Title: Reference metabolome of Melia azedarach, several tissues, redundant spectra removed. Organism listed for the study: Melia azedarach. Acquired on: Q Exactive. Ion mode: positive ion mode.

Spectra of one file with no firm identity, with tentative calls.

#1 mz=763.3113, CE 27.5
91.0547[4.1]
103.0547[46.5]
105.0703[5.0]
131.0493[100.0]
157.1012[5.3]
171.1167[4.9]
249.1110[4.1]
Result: Fragments with one fitting formula: 157.1012 C12H13+, 103.0547 C8H7+.

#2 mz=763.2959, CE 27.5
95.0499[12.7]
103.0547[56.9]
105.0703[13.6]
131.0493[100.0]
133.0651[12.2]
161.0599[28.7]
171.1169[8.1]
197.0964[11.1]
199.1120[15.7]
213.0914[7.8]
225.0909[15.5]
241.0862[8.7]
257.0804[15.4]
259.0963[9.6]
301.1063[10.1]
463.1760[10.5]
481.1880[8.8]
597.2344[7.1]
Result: Fragments with one fitting formula: 171.1169 C13H15+, 105.0703 C8H9+, 103.0547 C8H7+, 95.0499 C6H7O+.

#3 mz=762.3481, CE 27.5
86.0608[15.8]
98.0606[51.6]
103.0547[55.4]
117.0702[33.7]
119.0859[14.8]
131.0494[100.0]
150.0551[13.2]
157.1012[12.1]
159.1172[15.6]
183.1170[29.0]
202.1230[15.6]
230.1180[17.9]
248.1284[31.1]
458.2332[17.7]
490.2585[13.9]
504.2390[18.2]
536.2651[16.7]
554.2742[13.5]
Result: Ion formula probably C42H52NO12+. Class: Prenol lipids. Estimated probability 0.60.
Peaks: 554.2742 = C28H42O11+•; 536.2651 = C31H38NO7+; 504.2390 = C30H34NO6+; 490.2585 = C30H36NO5+; 458.2332 = C29H32NO4+; 248.1284 = C14H18NO3+; 230.1180 = C14H16NO2+; 202.1230 = C13H16NO+; 183.1170 = C14H15+; 159.1172 = C12H15+; 157.1012 = C12H13+; 150.0551 = C8H8NO2+; 131.0494 = C9H7O+; 119.0859 = C9H11+; 117.0702 = C9H9+; 103.0547 = C8H7+

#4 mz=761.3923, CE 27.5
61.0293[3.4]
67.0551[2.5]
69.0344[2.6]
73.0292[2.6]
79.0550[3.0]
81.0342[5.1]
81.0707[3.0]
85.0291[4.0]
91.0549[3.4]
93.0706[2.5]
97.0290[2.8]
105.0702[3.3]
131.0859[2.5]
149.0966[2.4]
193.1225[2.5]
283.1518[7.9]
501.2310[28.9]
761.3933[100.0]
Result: C35H62NaO16+; most likely C35H62O16 as [M+Na]+. No structure assigned. Estimated probability 0.75.
Peaks: 761.3933 = C35H62NaO16+ (precursor); 501.2310 = C22H38NaO11+; 283.1518 = C13H24NaO5+; 193.1225 = C12H17O2+; 149.0966 = C10H13O+; 131.0859 = C10H11+; 105.0702 = C8H9+; 97.0290 = C5H5O2+; 93.0706 = C7H9+; 91.0549 = C7H7+; 85.0291 = C4H5O2+; 81.0707 = C6H9+; 81.0342 = C5H5O+; 79.0550 = C6H7+; 73.0292 = C3H5O2+; 69.0344 = C4H5O+; 67.0551 = C5H7+; 61.0293 = C2H5O2+

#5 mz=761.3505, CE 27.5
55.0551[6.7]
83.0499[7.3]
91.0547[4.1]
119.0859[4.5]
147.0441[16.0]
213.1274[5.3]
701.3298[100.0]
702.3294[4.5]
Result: Neutral losses: C2H4O2 to 701.3298. Fragments with one fitting formula: 83.0499 C5H7O+.

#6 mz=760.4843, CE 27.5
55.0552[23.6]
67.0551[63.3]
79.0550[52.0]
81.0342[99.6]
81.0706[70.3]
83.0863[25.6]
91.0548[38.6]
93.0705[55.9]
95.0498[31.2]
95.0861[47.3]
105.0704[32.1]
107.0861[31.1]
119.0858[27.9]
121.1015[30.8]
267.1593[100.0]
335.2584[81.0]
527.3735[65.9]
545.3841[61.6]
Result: Fragments with one fitting formula: 121.1015 C9H13+, 119.0858 C9H11+, 107.0861 C8H11+, 105.0704 C8H9+, 95.0861 C7H11+, 95.0498 C6H7O+, 93.0705 C7H9+, 91.0548 C7H7+, 83.0863 C6H11+, 81.0706 C6H9+, 81.0342 C5H5O+, 79.0550 C6H7+.

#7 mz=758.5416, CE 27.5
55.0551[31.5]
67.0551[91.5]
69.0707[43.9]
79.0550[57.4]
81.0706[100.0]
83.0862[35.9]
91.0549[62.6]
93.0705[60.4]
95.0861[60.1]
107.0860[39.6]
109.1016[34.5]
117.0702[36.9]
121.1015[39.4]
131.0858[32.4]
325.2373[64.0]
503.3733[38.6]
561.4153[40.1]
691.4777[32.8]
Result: Fragments with one fitting formula: 131.0858 C10H11+, 121.1015 C9H13+, 117.0702 C9H9+, 109.1016 C8H13+, 107.0860 C8H11+, 95.0861 C7H11+, 93.0705 C7H9+, 91.0549 C7H7+, 83.0862 C6H11+, 81.0706 C6H9+, 79.0550 C6H7+.

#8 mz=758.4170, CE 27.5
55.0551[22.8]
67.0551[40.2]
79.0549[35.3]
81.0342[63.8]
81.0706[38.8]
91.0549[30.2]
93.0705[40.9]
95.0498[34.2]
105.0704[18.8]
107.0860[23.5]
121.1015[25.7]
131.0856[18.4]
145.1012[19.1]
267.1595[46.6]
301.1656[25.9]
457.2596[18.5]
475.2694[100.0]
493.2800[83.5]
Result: Fragments with one fitting formula: 145.1012 C11H13+, 131.0856 C10H11+, 121.1015 C9H13+, 107.0860 C8H11+, 105.0704 C8H9+, 95.0498 C6H7O+, 93.0705 C7H9+, 91.0549 C7H7+, 81.0706 C6H9+, 81.0342 C5H5O+, 79.0549 C6H7+.

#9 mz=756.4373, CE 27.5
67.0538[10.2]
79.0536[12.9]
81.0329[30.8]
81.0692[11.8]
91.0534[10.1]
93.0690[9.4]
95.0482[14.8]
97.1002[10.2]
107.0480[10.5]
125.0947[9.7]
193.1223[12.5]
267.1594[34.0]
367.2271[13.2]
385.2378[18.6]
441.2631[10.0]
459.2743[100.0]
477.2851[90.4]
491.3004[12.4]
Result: Not annotated.

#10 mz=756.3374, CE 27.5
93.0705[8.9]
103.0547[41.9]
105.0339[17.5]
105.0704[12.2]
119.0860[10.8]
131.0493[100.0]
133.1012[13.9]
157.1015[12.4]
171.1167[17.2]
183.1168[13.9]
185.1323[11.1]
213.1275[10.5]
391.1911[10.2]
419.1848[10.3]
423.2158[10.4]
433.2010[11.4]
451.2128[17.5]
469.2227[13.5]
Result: Fragments with one fitting formula: 171.1167 C13H15+, 157.1015 C12H13+, 133.1012 C10H13+, 119.0860 C9H11+, 105.0704 C8H9+, 103.0547 C8H7+, 93.0705 C7H9+.

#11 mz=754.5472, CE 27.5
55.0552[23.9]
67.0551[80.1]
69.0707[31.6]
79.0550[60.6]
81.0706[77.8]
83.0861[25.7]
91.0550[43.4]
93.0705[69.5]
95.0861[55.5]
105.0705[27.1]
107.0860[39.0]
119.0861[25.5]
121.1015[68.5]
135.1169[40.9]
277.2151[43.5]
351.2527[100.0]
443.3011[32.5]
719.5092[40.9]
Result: C42H76NO10+; most likely C42H72O10 as [M+NH4]+. No structure assigned. Estimated probability 0.71.
Peaks: 719.5092 = C42H71O9+ loss of H2O + NH3; 443.3011 = C24H43O7+; 135.1169 = C10H15+; 121.1015 = C9H13+; 119.0861 = C9H11+; 107.0860 = C8H11+; 105.0705 = C8H9+; 95.0861 = C7H11+; 93.0705 = C7H9+; 91.0550 = C7H7+; 83.0861 = C6H11+; 81.0706 = C6H9+; 79.0550 = C6H7+; 69.0707 = C5H9+; 67.0551 = C5H7+; 55.0552 = C4H7+

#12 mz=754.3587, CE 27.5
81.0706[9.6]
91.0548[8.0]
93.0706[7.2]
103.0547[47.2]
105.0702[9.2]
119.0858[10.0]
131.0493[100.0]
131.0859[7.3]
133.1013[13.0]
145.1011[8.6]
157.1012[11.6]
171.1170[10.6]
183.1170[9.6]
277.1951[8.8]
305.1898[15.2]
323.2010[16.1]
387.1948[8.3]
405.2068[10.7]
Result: Fragments with one fitting formula: 171.1170 C13H15+, 157.1012 C12H13+, 145.1011 C11H13+, 133.1013 C10H13+, 131.0859 C10H11+, 119.0858 C9H11+, 105.0702 C8H9+, 103.0547 C8H7+, 93.0706 C7H9+, 91.0548 C7H7+, 81.0706 C6H9+.

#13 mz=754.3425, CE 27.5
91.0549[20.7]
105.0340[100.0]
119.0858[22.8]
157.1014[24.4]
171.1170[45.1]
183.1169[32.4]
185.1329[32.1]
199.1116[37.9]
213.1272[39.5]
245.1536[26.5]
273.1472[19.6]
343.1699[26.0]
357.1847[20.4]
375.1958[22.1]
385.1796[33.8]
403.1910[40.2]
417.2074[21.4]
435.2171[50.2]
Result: Fragments with one fitting formula: 171.1170 C13H15+, 157.1014 C12H13+, 119.0858 C9H11+, 91.0549 C7H7+.

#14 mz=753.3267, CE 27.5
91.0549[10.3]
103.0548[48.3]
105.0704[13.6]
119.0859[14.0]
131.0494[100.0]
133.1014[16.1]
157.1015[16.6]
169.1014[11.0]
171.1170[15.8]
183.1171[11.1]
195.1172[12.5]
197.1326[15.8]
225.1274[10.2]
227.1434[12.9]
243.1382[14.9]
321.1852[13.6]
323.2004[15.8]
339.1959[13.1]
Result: Tentative formulas, best first: C44H49O11+ (100% of fragment height). Top candidate: [M+H]+ of C44H48O11. Assuming C44H49O11+: main product ions: 339.1959 C22H27O3+, 323.2004 C22H27O2+, 321.1852 C22H25O2+, 243.1382 C16H19O2+, 227.1434 C16H19O+, 225.1274 C16H17O+, 197.1326 C15H17+, 195.1172 C15H15+, 183.1171 C14H15+, 171.1170 C13H15+, 169.1014 C13H13+, 157.1015 C12H13+, 133.1014 C10H13+, 131.0494 C9H7O+, 119.0859 C9H11+, 105.0704 C8H9+, 103.0548 C8H7+, 91.0549 C7H7+.

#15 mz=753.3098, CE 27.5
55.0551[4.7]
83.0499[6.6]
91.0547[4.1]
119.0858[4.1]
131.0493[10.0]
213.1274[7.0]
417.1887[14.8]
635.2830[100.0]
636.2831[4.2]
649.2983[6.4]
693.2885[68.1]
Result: C38H50NaO14+; most likely C38H50O14 as [M+Na]+. No structure assigned. Estimated probability 0.85.
Peaks: 693.2885 = C36H46NaO12+ loss of C2H4O2; 649.2983 = C35H46NaO10+ loss of C3H4O4; 635.2830 = C34H44NaO10+ loss of C4H6O4; 417.1887 = C21H30NaO7+; 213.1274 = C15H17O+; 131.0493 = C9H7O+; 119.0858 = C9H11+; 91.0547 = C7H7+; 83.0499 = C5H7O+; 55.0551 = C4H7+
